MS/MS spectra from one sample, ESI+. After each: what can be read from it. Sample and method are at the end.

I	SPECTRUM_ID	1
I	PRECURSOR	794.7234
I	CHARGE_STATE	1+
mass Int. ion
777.702 165 C49H93O6+
605.565 15
577.521 389 C37H69O4+
551.492 102
550.164 14
549.512 715
523.468 423
522.249 22
521.476 1000
496.187 10
495.465 694
493.455 27
Assignment: Tentative composition C49H96NO6+. Confidence 0.84. Retention 1631 s.

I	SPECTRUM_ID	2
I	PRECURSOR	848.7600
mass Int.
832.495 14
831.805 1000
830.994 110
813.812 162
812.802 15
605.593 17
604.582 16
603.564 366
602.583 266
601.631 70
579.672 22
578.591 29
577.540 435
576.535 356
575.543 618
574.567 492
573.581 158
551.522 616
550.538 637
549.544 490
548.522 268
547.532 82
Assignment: Tentative composition C53H100NO6+. What was isolated is the M+2 isotope of that ion. Retention 1634 s.

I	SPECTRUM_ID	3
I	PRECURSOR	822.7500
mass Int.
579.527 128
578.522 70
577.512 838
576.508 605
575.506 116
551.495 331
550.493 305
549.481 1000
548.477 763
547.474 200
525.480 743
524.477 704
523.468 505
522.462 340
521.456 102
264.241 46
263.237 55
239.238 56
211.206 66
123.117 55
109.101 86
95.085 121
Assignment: Tentative composition C51H100NO6+. This scan alone may not settle the call. Retention 1635 s.

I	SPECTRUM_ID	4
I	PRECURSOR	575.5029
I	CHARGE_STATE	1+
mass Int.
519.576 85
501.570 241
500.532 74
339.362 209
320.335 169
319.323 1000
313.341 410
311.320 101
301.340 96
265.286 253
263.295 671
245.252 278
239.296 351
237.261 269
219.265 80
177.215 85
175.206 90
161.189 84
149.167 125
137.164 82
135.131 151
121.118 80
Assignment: Composition C37H67O4+; not identified further. This scan alone may not settle the call. Retention 1637 s.

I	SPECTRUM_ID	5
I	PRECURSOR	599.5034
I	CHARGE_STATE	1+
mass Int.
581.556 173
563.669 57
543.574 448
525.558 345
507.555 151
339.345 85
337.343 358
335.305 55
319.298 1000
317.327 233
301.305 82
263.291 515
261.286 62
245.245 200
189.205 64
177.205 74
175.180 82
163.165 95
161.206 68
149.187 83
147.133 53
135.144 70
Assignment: Tentative composition C39H67O4+. Retention 1639 s.

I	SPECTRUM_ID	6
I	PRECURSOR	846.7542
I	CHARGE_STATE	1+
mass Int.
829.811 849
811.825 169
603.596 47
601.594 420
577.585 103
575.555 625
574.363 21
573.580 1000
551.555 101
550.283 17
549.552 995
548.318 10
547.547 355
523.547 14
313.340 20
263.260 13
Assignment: Tentative composition C53H100NO6+. Retention 1641 s.

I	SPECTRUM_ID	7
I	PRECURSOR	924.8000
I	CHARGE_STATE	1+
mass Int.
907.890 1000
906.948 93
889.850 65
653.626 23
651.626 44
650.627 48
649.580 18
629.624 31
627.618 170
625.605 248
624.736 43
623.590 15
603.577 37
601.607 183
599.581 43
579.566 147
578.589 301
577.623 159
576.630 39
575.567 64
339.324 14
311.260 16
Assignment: Tentative composition C59H106NO6+. This scan alone may not settle the call. Some main peaks are unassigned, so the spectrum may be mixed. Retention 1647 s.

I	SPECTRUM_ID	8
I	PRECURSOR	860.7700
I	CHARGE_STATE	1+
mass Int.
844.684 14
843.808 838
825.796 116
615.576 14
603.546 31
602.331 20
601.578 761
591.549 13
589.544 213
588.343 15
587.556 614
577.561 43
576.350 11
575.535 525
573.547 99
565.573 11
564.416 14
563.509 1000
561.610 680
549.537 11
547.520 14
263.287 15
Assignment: Composition C54H102NO6+; not identified further. This scan alone may not settle the call. Retention 1649 s.

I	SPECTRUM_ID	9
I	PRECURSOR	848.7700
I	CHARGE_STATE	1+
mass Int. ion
832.802 15
831.776 188
603.541 185
578.410 21
577.515 469
576.669 29
575.601 630
551.499 13
550.462 36
549.526 1000 C36H69O3+
Assignment: Composition C53H102NO6+; not identified further. This scan alone may not settle the call. Confidence 0.98. Retention 1658 s.

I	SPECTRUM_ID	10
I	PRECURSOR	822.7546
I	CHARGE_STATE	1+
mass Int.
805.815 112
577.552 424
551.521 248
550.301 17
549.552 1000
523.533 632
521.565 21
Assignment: Tentative composition C51H100NO6+. This scan alone may not settle the call. Retention 1660 s.

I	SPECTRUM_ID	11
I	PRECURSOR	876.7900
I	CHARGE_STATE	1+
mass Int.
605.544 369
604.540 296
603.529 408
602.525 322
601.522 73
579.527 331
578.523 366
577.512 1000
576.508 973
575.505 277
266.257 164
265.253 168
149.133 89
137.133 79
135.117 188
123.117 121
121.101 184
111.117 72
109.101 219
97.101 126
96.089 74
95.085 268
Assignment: Tentative composition C55H104NO6+. What was isolated is the M+2 isotope of that ion. Retention 1661 s.

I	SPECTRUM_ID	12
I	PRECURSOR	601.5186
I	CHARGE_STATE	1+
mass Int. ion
601.521 1000 C39H69O4+ precursor
545.495 63 C36H65O3+
265.253 155 C18H33O+
263.238 192 C18H31O+
247.243 75 C18H31+
245.227 62 C18H29+
175.149 64 C13H19+
163.149 80 C12H19+
161.133 62 C12H17+
151.148 60 C11H19+
149.133 131 C11H17+
137.133 89 C10H17+
135.117 216 C10H15+
133.101 57 C10H13+
123.117 166 C9H15+
121.101 214 C9H13+
111.117 59 C8H15+
109.101 285 C8H13+
107.086 89 C8H11+
97.101 132 C7H13+
95.085 385 C7H11+
93.070 99 C7H9+
Assignment: Tentative composition C39H69O4+. Confidence 0.85. Retention 1664 s.

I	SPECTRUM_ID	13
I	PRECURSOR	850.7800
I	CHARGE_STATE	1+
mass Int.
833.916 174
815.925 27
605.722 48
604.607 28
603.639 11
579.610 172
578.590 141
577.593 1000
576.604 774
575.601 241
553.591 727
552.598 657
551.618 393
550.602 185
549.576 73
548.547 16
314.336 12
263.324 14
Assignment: Tentative composition C53H102NO6+. What was isolated is the M+2 isotope of that ion. Confidence 0.55. Retention 1670 s.

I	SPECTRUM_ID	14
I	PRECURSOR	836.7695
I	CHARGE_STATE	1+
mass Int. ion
819.815 138
591.618 80
578.290 11
577.593 495 C39H77O2+
565.558 84 C37H73O3+
564.265 21
563.580 1000 C38H75O2+
551.565 266
549.586 158
538.396 15
537.560 787 C36H73O2+
535.623 28
523.571 13
Assignment: Tentative composition C52H102NO6+. Confidence 0.62. Retention 1677 s.

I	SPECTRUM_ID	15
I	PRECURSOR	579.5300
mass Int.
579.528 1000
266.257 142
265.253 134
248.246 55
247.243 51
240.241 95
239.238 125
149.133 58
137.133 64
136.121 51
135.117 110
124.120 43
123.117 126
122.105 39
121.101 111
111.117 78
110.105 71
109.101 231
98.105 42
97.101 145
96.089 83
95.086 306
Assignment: Fragments with one fitting formula: 149.133 C11H17+, 137.133 C10H17+, 135.117 C10H15+, 123.117 C9H15+, 121.101 C9H13+, 111.117 C8H15+, 109.101 C8H13+, 97.101 C7H13+, 95.086 C7H11+. Retention 1693 s.

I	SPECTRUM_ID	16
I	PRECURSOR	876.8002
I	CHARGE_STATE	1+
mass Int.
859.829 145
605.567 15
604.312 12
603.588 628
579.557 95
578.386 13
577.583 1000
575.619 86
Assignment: Composition C55H106NO6+; not identified further. This scan alone may not settle the call. Retention 1696 s.

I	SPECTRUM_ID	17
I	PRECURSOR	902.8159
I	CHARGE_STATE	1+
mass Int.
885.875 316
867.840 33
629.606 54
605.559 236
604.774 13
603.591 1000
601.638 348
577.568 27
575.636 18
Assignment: Tentative composition C57H108NO6+. Retention 1697 s.

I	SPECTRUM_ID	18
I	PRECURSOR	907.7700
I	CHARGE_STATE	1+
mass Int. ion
889.847 42
651.587 60
627.608 280
626.609 56
625.611 1000 C40H81O4+
624.729 42
623.632 372 C41H83O3+
607.614 53
606.637 61
605.643 73
604.643 35
603.657 86
Assignment: Ion C57H104NaO6+, likely [M+Na]+ of C57H104O6; structure open. Class: Glycerolipids. This scan alone may not settle the call. Confidence 0.91. Retention 1697 s.

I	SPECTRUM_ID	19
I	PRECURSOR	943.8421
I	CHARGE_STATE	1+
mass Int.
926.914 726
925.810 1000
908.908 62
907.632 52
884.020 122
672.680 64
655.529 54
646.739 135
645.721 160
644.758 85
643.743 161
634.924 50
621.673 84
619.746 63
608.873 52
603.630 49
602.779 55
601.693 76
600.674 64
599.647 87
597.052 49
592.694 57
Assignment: Tentative composition C59H111N2O6+. Another ion of the same compound would help confirm this. Retention 1697 s.

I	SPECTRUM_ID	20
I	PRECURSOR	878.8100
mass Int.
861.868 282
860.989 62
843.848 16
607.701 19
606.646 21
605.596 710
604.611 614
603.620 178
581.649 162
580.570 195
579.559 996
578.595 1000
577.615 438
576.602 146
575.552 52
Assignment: Tentative composition C55H106NO6+. What was isolated is the M+2 isotope of that ion. Retention 1699 s.

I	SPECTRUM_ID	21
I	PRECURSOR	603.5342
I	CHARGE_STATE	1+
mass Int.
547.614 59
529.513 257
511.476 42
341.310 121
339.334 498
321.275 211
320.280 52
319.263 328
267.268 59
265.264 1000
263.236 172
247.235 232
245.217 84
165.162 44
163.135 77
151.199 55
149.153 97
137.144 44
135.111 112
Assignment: Tentative composition C39H71O4+. This scan alone may not settle the call. Retention 1699 s.

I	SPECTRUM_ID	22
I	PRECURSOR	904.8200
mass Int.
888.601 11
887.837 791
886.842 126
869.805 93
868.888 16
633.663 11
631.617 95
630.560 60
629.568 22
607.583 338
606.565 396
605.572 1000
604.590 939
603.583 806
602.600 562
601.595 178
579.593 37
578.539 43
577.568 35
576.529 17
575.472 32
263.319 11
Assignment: Tentative composition C57H108NO6+. What was isolated is the M+2 isotope of that ion. Retention 1700 s.

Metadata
MS platform: LTQ Velos ETD
Study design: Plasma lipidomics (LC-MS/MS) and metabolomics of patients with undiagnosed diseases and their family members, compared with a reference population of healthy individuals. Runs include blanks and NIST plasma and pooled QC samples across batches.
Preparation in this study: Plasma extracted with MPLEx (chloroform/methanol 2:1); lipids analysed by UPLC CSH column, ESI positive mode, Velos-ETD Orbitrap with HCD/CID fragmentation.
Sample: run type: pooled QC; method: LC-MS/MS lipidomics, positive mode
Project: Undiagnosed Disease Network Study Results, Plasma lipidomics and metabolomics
